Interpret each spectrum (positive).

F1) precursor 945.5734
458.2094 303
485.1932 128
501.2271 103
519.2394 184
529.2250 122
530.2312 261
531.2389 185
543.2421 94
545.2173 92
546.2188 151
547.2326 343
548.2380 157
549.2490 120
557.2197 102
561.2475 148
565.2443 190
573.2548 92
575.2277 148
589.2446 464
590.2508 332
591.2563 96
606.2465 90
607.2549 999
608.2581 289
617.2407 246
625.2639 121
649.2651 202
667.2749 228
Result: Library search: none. No formula scored well. Eluted at 651 s.

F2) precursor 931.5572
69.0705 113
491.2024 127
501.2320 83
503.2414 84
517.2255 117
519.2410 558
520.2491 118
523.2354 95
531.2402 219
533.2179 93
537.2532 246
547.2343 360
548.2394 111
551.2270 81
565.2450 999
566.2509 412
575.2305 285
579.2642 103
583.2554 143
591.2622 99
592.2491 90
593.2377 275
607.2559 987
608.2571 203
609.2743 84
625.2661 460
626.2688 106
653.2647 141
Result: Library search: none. No formula scored well. By mass alone: 69.0705 C5H9+. Eluted at 658 s.

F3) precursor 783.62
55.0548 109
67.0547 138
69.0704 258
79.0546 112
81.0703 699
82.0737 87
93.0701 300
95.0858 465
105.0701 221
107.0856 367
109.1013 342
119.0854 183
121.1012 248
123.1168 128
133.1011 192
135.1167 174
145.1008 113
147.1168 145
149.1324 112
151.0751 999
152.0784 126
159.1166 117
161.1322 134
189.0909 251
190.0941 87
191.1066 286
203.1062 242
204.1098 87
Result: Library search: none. No formula scored well. By mass alone: 161.1322 C12H17+, 149.1324 C11H17+, 119.0854 C9H11+, 109.1013 C8H13+, 107.0856 C8H11+, 105.0701 C8H9+, 95.0858 C7H11+, 93.0701 C7H9+, 81.0703 C6H9+, 79.0546 C6H7+, 69.0704 C5H9+, 67.0547 C5H7+, 55.0548 C4H7+. Eluted at 657 s.

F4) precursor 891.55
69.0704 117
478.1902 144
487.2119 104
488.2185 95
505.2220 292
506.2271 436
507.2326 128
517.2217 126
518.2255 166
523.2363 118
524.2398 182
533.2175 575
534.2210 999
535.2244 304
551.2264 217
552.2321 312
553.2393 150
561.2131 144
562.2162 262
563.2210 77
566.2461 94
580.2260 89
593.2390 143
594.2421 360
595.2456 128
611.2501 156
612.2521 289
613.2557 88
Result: Ion formula probably C54H73N4O7+. The selected precursor is its M+2 isotope peak. Eluted at 660 s.

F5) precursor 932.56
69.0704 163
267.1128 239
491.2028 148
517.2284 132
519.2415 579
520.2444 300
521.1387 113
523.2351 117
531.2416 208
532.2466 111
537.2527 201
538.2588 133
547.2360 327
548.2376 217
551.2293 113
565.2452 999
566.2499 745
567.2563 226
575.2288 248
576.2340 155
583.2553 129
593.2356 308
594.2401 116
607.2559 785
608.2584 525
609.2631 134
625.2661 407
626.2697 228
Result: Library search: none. No formula scored well. By mass alone: 69.0704 C5H9+. Eluted at 658 s.

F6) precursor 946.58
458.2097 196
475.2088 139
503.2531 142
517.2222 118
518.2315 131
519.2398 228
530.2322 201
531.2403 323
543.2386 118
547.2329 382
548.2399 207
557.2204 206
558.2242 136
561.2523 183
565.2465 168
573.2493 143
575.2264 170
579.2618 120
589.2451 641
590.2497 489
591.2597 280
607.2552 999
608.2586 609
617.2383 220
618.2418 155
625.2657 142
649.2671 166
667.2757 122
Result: Ion C57H77N4O8+, likely [M+H]+ of C57H76N4O8; structure open. The selected precursor is its M+1 isotope peak. Eluted at 650 s.

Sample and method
Organism: Euphorbiaceae
Acquired on: Q-Exactive Plus
Preparation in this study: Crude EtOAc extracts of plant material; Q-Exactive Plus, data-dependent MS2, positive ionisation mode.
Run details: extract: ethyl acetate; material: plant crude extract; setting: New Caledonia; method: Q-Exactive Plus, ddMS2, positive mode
Dataset: New Caledonian Euphorbiaceae part1
Keywords: euphorbiaceae, new-caledonia
